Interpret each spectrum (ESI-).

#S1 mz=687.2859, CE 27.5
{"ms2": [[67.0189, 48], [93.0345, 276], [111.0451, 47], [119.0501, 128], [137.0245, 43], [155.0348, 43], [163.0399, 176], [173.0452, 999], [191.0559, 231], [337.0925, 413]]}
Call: Best ion formula, uncertain: C32H47O16-. (p = 0.81).
Fragment ions: m/z 191.0559 C7H11O6- | m/z 173.0452 C7H9O5- | m/z 163.0399 C9H7O3- | m/z 155.0348 C7H7O4- | m/z 137.0245 C7H5O3- | m/z 119.0501 C8H7O- | m/z 111.0451 C6H7O2- | m/z 93.0345 C6H5O- | m/z 67.0189 C4H3O-

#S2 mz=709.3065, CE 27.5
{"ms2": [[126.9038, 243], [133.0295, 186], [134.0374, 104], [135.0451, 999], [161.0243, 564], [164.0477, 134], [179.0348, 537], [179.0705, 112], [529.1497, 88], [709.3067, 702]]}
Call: Not annotated.

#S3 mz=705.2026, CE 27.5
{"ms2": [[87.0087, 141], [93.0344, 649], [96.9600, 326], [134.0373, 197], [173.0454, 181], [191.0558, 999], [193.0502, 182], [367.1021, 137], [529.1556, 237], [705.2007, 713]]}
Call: Low-mass fragments fit 93.0344 C6H5O-, 87.0087 C3H3O3-. Often a marker: 93.0344 (phenolate); isomers are possible.

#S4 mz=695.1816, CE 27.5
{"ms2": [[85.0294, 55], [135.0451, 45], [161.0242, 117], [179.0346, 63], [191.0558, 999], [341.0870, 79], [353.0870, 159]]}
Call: Ion C31H35O18-, likely [M-H]- of C31H36O18; structure open. (p = 0.77).
Fragment ions: m/z 191.0558 C7H11O6- | m/z 179.0346 C9H7O4- | m/z 161.0242 C9H5O3- | m/z 135.0451 C8H7O2- | m/z 85.0294 C4H5O2-

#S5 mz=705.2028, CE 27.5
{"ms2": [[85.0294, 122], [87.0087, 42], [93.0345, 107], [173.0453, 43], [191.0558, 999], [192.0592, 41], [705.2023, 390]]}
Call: Ion C33H37O17-, likely [M-H]- of C33H38O17; structure open. (p = 0.71).
Fragment ions: m/z 705.2023 precursor | m/z 191.0558 C7H11O6- | m/z 173.0453 C7H9O5- | m/z 93.0345 C6H5O- | m/z 87.0087 C3H3O3- | m/z 85.0294 C4H5O2-

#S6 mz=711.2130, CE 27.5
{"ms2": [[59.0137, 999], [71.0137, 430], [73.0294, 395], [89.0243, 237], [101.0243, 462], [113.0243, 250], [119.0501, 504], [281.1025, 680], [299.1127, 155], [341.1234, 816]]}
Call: Low-mass fragments fit 119.0501 C8H7O-, 113.0243 C5H5O3-, 101.0243 C4H5O3-, 89.0243 C3H5O3-, 73.0294 C3H5O2-, 71.0137 C3H3O2-, 59.0137 C2H3O2-. Often a marker: 113.0243 (hexuronic acid or hexose fragment), 89.0243 (lactate); isomers are possible.

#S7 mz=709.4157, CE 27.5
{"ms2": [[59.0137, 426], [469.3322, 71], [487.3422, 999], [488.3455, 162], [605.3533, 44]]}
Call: The ion is C38H61O12-.

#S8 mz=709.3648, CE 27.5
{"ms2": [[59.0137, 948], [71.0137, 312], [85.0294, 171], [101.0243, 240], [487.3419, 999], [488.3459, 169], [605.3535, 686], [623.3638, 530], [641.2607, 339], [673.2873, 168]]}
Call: Best ion formula, uncertain: C33H57O16-.

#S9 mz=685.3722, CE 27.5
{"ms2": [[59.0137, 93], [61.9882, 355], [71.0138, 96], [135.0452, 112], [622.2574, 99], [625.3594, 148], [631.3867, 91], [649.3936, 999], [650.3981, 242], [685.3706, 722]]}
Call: Best ion formula, uncertain: C36H58ClO10-.

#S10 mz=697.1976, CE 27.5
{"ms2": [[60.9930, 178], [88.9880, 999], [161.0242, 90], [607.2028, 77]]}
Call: Best ion formula, uncertain: C31H37O18-. (p = 0.87).
Fragment ions: m/z 607.2028 C29H35O14- loss of C2H2O4 | m/z 161.0242 C9H5O3- | m/z 88.9880 C2HO4- | m/z 60.9930 CHO3-

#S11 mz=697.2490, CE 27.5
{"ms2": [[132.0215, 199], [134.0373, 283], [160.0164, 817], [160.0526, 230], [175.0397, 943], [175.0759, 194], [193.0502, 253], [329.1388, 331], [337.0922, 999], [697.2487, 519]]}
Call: Ion C36H41O14-, likely [M-H]- of C36H42O14; structure open. Class: Lignan glycosides. (p = 0.99).
Fragment ions: m/z 697.2487 precursor | m/z 193.0502 C10H9O4- | m/z 175.0759 C11H11O2- | m/z 175.0397 C10H7O3- | m/z 160.0526 C10H8O2-• | m/z 134.0373 C8H6O2-•

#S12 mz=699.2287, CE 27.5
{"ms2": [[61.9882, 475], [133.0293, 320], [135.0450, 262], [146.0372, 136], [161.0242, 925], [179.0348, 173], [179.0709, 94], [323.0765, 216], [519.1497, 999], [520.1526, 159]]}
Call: The ion is C35H39O15-.

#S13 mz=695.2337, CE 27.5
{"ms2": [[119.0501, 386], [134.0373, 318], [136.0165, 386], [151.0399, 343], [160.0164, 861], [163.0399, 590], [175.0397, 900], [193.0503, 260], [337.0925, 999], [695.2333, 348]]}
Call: The ion is C36H39O14-. (p = 0.99).
Fragment ions: m/z 695.2333 precursor | m/z 193.0503 C10H9O4- | m/z 175.0397 C10H7O3- | m/z 163.0399 C9H7O3- | m/z 151.0399 C8H7O3- | m/z 136.0165 C7H4O3-• | m/z 134.0373 C8H6O2-• | m/z 119.0501 C8H7O-

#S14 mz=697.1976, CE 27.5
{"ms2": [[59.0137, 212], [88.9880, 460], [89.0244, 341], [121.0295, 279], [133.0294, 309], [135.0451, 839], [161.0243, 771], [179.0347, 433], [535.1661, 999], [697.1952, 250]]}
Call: The ion is C31H37O18-. (p = 0.93).
Fragment ions: m/z 697.1952 precursor | m/z 179.0347 C9H7O4- | m/z 161.0243 C9H5O3- | m/z 135.0451 C8H7O2- | m/z 133.0294 C8H5O2- | m/z 121.0295 C7H5O2- | m/z 89.0244 C3H5O3- | m/z 88.9880 C2HO4- | m/z 59.0137 C2H3O2-

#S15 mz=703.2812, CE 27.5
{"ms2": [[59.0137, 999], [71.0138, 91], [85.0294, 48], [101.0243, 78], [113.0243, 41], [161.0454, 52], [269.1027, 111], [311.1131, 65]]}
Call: Best ion formula, uncertain: C32H47O17-. (p = 0.77).
Fragment ions: m/z 161.0454 C6H9O5- | m/z 113.0243 C5H5O3- | m/z 101.0243 C4H5O3- | m/z 85.0294 C4H5O2- | m/z 71.0138 C3H3O2- | m/z 59.0137 C2H3O2-

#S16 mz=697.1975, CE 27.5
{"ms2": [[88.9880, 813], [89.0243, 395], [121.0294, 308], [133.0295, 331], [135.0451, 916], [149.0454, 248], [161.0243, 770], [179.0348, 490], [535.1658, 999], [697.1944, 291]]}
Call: The ion is C31H37O18-. (p = 0.93).
Fragment ions: m/z 697.1944 precursor | m/z 179.0348 C9H7O4- | m/z 161.0243 C9H5O3- | m/z 149.0454 C5H9O5- | m/z 135.0451 C8H7O2- | m/z 133.0295 C8H5O2- | m/z 121.0294 C7H5O2- | m/z 89.0243 C3H5O3- | m/z 88.9880 C2HO4-

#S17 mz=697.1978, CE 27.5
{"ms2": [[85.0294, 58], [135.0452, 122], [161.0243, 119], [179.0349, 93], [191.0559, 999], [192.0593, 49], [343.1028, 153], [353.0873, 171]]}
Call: Best ion formula, uncertain: C31H37O18-. (p = 0.81).
Fragment ions: m/z 191.0559 C7H11O6- | m/z 179.0349 C9H7O4- | m/z 161.0243 C9H5O3- | m/z 135.0452 C8H7O2- | m/z 85.0294 C4H5O2-

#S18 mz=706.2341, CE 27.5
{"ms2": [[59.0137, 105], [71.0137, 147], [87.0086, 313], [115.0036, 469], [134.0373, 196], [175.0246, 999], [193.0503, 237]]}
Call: Low-mass fragments fit 115.0036 C4H3O4-, 87.0086 C3H3O3-, 71.0137 C3H3O2-, 59.0137 C2H3O2-.

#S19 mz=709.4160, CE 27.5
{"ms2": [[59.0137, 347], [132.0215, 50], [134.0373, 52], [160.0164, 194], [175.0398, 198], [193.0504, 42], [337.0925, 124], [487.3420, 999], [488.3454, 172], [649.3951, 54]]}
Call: The ion is C38H61O12-.

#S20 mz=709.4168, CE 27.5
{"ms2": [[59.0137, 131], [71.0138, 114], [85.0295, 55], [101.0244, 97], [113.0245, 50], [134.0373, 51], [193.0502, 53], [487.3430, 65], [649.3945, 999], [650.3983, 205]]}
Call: The ion is C38H61O12-.

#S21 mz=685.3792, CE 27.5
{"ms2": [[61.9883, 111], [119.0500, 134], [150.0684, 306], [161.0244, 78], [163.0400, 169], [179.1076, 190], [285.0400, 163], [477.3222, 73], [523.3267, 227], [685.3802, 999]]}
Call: Precursor loses C6H10O5 to 523.3267. Low-mass fragments fit 119.0500 C8H7O-.

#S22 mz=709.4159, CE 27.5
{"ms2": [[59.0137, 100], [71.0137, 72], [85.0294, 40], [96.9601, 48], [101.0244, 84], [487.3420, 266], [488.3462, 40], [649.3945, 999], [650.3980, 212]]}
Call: The ion is C38H61O12-.

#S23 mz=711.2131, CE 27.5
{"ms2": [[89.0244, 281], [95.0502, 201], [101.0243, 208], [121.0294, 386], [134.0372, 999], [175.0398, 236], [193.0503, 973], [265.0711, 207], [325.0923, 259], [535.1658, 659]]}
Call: Best ion formula, uncertain: C32H39O18-. (p = 0.58).
Fragment ions: m/z 193.0503 C10H9O4- | m/z 175.0398 C10H7O3- | m/z 134.0372 C8H6O2-• | m/z 121.0294 C7H5O2- | m/z 101.0243 C4H5O3- | m/z 95.0502 C6H7O- | m/z 89.0244 C3H5O3-

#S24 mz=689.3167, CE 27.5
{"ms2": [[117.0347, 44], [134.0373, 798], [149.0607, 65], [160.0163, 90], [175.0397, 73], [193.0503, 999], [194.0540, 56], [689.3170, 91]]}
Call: Best ion formula, uncertain: C36H49O13-. (p = 0.65).
Fragment ions: m/z 689.3170 precursor | m/z 193.0503 C10H9O4- | m/z 175.0397 C10H7O3- | m/z 149.0607 C9H9O2- | m/z 134.0373 C8H6O2-• | m/z 117.0347 C8H5O-

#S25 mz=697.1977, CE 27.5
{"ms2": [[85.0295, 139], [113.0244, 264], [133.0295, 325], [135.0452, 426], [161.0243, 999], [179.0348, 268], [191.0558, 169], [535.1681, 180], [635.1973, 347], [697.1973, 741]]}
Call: Ion C31H37O18-, likely [M-H]- of C31H38O18; structure open. (p = 0.79).
Fragment ions: m/z 697.1973 precursor | m/z 535.1681 C22H31O15- loss of C9H6O3 | m/z 191.0558 C7H11O6- | m/z 179.0348 C9H7O4- | m/z 161.0243 C9H5O3- | m/z 135.0452 C8H7O2- | m/z 133.0295 C8H5O2- | m/z 113.0244 C5H5O3- | m/z 85.0295 C4H5O2-

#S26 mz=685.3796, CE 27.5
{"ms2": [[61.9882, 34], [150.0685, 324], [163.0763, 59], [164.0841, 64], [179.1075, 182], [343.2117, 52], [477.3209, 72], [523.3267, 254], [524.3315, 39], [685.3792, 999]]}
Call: Best ion formula, uncertain: C35H57O13-. (p = 0.81).
Fragment ions: m/z 685.3792 precursor | m/z 179.1075 C11H15O2- | m/z 164.0841 C10H12O2-• | m/z 163.0763 C10H11O2- | m/z 150.0685 C9H10O2-•

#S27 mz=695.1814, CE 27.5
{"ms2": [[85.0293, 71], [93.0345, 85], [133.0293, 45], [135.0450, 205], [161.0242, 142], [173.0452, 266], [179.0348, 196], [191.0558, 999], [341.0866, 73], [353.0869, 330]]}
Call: Ion C31H35O18-, likely [M-H]- of C31H36O18; structure open. (p = 0.75).
Fragment ions: m/z 191.0558 C7H11O6- | m/z 179.0348 C9H7O4- | m/z 173.0452 C7H9O5- | m/z 161.0242 C9H5O3- | m/z 135.0450 C8H7O2- | m/z 133.0293 C8H5O2- | m/z 93.0345 C6H5O- | m/z 85.0293 C4H5O2-

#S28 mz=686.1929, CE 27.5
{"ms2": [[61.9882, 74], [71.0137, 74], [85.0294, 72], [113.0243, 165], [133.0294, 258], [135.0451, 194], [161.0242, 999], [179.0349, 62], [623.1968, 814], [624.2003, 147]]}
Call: Best ion formula, uncertain: C29H36NO18-. (p = 0.51).
Fragment ions: m/z 179.0349 C9H7O4- | m/z 161.0242 C9H5O3- | m/z 135.0451 C8H7O2- | m/z 133.0294 C8H5O2- | m/z 113.0243 C5H5O3- | m/z 85.0294 C4H5O2- | m/z 71.0137 C3H3O2-

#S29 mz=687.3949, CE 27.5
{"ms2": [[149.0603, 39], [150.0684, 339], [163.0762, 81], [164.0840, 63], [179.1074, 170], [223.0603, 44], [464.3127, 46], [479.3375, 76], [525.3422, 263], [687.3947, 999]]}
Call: Precursor loses C6H10O5 to 525.3422.

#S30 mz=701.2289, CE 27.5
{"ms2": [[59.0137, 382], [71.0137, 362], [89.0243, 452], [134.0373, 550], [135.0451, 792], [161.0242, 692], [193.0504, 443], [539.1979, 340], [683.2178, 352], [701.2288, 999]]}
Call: Ion C31H41O18-, likely [M-H]- of C31H42O18; structure open. (p = 0.81).
Fragment ions: m/z 701.2288 precursor | m/z 539.1979 C22H35O15- loss of C9H6O3 | m/z 193.0504 C10H9O4- | m/z 161.0242 C9H5O3- | m/z 135.0451 C8H7O2- | m/z 134.0373 C8H6O2-• | m/z 89.0243 C3H5O3- | m/z 71.0137 C3H3O2- | m/z 59.0137 C2H3O2-
Structure candidates for C31H42O18 [M-H]-, most likely first: 21% Lavaudioside A, CC1C(OC(=O)C=Cc2ccc(O)c(O)c2)CC2C(C(=O)OCC(O)C(O)C(O)C(O)CO)=COC(OC3OC(CO)C(O)C(O)C3O)C21 | 79% none of these

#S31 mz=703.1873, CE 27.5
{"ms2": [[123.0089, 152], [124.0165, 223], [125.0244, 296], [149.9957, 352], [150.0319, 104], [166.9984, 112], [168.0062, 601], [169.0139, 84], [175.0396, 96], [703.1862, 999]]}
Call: Best ion formula, uncertain: C33H35O17-. (p = 0.55).
Fragment ions: m/z 703.1862 precursor | m/z 175.0396 C10H7O3- | m/z 169.0139 C7H5O5- | m/z 168.0062 C7H4O5-• | m/z 150.0319 C8H6O3-• | m/z 125.0244 C6H5O3- | m/z 124.0165 C6H4O3-•

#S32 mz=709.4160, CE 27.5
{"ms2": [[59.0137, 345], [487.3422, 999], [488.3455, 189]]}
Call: The ion is C38H61O12-.

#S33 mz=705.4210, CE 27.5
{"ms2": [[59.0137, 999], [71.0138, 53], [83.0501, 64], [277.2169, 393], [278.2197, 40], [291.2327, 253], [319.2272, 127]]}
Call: Low-mass fragments fit 83.0501 C5H7O-, 71.0138 C3H3O2-, 59.0137 C2H3O2-.

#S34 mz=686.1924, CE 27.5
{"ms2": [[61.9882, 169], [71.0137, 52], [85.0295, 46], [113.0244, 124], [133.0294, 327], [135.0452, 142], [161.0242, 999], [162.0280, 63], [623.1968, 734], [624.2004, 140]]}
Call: Best ion formula, uncertain: C29H36NO18-. (p = 0.51).
Fragment ions: m/z 161.0242 C9H5O3- | m/z 135.0452 C8H7O2- | m/z 133.0294 C8H5O2- | m/z 113.0244 C5H5O3- | m/z 85.0295 C4H5O2- | m/z 71.0137 C3H3O2-

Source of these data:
Study organism: Osmanthus fragrans
MS platform: Q Exactive
Data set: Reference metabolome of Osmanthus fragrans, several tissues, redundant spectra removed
